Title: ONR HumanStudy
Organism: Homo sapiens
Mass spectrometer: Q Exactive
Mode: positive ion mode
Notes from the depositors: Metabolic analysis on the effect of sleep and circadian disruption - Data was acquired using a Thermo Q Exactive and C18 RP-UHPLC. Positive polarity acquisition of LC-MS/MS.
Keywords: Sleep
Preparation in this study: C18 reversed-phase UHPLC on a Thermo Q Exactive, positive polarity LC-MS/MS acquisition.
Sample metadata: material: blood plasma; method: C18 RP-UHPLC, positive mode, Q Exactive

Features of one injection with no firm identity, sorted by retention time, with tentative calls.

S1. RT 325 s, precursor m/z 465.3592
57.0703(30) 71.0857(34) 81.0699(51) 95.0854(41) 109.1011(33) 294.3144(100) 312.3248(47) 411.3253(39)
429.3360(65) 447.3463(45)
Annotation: Tentative composition C28H49O5+. A better scan would help confirm this.
Peak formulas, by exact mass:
  447.3463 C28H47O4+
  429.3360 C28H45O3+
  411.3253 C28H43O2+
  109.1011 C8H13+
  95.0854 C7H11+
  81.0699 C6H9+
  71.0857 C5H11+
  57.0703 C4H9+

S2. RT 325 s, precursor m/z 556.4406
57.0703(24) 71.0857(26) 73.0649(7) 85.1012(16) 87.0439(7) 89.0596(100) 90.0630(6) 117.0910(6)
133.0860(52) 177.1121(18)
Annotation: [M+NH4]+ of C28H58O9; probably Octaethylene glycol monododecyl ether, CCCCCCCCCCCCOCCOCCOCCOCCOCCOCCOCCOCCO or a near isomer.
Peak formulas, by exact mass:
  177.1121 C8H17O4+
  133.0860 C6H13O3+
  117.0910 C6H13O2+
  89.0596 C4H9O2+
  87.0439 C4H7O2+
  85.1012 C6H13+
  73.0649 C4H9O+
  71.0857 C5H11+
  57.0703 C4H9+
Ranked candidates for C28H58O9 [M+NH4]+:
  Octaethylene glycol monododecyl ether, CCCCCCCCCCCCOCCOCCOCCOCCOCCOCCOCCOCCO 73%
  something else 27%

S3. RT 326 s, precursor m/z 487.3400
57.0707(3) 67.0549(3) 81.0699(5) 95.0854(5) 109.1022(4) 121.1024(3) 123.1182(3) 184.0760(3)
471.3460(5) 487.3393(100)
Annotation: Fragments with one fitting formula: 109.1022 C8H13+, 95.0854 C7H11+, 81.0699 C6H9+, 67.0549 C5H7+, 57.0707 C4H9+.

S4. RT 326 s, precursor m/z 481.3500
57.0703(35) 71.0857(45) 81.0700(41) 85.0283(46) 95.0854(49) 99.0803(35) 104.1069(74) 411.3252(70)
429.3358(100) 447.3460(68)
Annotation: Fragments with one fitting formula: 104.1069 C5H14NO+, 95.0854 C7H11+, 85.0283 C4H5O2+, 81.0700 C6H9+, 71.0857 C5H11+, 57.0703 C4H9+. Possible markers: 104.1069 (choline).

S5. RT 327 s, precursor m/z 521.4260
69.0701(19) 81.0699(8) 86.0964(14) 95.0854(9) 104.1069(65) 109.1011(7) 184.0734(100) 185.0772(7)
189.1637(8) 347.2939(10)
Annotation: Fragments with one fitting formula: 109.1011 C8H13+, 104.1069 C5H14NO+, 95.0854 C7H11+, 86.0964 C5H12N+, 81.0699 C6H9+, 69.0701 C5H9+. Possible markers: 104.1069 (choline).

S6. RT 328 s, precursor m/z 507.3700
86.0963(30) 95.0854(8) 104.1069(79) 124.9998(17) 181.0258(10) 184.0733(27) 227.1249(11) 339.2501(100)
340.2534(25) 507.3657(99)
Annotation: Fragments with one fitting formula: 104.1069 C5H14NO+, 95.0854 C7H11+, 86.0963 C5H12N+. Possible markers: 104.1069 (choline).

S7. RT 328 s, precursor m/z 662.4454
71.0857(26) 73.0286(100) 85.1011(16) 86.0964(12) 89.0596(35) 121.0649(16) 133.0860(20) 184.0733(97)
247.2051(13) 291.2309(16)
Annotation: Fragments with one fitting formula: 89.0596 C4H9O2+, 86.0964 C5H12N+, 85.1011 C6H13+, 73.0286 C3H5O2+, 71.0857 C5H11+. Possible markers: 89.0596 (polyethylene glycol unit).

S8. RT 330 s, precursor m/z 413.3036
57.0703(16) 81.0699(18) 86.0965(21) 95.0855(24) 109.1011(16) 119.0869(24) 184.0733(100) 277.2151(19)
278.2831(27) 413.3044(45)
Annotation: Fragments with one fitting formula: 109.1011 C8H13+, 95.0855 C7H11+, 86.0965 C5H12N+, 81.0699 C6H9+, 57.0703 C4H9+.
